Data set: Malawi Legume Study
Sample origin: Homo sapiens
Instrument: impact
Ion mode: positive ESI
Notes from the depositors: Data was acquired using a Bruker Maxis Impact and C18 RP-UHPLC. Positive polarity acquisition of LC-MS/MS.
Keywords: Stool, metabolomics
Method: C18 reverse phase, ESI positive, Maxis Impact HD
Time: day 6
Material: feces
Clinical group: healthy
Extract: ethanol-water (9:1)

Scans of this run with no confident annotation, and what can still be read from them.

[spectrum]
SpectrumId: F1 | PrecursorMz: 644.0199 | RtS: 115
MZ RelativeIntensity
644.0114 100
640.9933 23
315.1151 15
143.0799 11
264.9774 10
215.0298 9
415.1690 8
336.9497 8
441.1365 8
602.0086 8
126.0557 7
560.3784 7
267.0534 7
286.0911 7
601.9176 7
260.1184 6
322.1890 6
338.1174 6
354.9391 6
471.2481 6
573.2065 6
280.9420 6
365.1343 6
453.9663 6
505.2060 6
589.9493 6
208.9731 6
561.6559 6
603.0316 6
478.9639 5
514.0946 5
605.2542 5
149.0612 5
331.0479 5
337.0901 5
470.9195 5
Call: Precursor loses C2H2O to 602.0086. Low-mass fragments fit 126.0557 C6H8NO2+. Formula: undetermined. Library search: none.

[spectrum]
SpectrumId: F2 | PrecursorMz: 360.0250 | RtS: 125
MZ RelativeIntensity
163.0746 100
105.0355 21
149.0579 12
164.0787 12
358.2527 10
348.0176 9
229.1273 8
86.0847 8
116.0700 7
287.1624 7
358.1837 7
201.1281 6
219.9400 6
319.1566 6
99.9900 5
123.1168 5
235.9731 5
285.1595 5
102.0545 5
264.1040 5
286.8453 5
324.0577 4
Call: Low-mass fragments fit 123.1168 C9H15+, 116.0700 C5H10NO2+, 102.0545 C4H8NO2+. Formula: undetermined. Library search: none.

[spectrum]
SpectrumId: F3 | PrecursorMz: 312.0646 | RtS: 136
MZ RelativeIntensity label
149.0594 100 C9H9O2+
312.0669 20 C12H14N3O5S+ precursor
198.0197 13
161.0850 9
134.0618 6
105.0311 6
269.0047 5
93.0611 5
120.0746 5
197.0254 5
237.0656 4
202.0984 4 C11H12N3O+
191.0257 4
215.0216 4
Call: Tentatively N4-acetyl-5-hydroxysulfamethoxazole*, CC(=O)Nc1ccc(S(=O)(=O)Nc2cc(CO)on2)cc1 (C12H13N3O5S, [M+H]+). Class: Benzene and substituted derivatives. This scan alone may not settle the call. Estimated probability 0.59.
Structure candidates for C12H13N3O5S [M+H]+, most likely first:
N4-acetyl-5-hydroxysulfamethoxazole*, CC(=O)Nc1ccc(S(=O)(=O)Nc2cc(CO)on2)cc1, p=0.59
COc1cc(NS(=O)(=O)c2ccc(NC(C)=O)cc2)no1 (in silico), p=0.03
not listed, p=0.38

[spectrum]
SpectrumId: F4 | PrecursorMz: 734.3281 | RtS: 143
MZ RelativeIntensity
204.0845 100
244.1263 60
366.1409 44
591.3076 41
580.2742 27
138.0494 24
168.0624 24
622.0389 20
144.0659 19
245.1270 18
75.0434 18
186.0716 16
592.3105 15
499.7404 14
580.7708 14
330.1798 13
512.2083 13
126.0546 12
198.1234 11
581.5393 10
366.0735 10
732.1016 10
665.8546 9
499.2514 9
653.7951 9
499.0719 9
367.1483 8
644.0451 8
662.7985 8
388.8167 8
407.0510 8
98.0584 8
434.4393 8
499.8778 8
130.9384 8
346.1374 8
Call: Low-mass fragments fit 144.0659 C6H10NO3+, 75.0434 C3H7O2+. Formula: undetermined. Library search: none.

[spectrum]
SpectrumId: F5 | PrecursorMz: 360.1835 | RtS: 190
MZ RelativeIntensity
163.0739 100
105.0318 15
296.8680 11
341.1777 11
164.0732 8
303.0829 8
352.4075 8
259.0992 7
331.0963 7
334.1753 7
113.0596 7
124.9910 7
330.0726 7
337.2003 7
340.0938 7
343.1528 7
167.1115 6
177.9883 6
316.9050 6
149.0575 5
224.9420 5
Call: Best ion formula, uncertain: C20H26NO5+. This scan alone may not settle the call.

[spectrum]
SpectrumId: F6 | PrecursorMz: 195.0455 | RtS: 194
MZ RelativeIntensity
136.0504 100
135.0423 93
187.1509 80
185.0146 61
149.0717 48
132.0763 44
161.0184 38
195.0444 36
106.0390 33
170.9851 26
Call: Best ion formula, uncertain: C8H12NaO2S+. This ion alone may not settle the call.

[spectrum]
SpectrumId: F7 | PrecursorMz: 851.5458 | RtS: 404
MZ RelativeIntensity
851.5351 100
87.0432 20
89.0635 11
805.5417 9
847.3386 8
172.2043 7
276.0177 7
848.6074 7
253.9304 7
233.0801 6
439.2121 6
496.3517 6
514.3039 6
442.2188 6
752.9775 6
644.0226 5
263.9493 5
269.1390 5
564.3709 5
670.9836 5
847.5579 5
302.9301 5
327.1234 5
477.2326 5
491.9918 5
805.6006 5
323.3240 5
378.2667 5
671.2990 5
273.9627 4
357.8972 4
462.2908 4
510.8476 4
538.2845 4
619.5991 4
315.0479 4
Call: Precursor loses CH2O2 to 805.5417. Low-mass fragments fit 87.0432 C4H7O2+. Formula: undetermined. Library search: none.

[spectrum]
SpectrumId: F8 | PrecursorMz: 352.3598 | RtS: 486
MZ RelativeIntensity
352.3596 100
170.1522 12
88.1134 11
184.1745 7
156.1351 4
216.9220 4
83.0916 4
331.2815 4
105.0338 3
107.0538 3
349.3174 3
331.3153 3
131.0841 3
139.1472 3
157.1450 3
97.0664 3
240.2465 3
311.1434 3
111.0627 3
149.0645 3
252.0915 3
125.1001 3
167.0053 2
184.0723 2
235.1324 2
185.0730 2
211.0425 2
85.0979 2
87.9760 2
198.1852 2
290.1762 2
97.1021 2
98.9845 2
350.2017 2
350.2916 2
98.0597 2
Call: Low-mass fragments fit 139.1472 C10H19+, 97.1021 C7H13+, 88.1134 C5H14N+. Formula: undetermined. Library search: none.
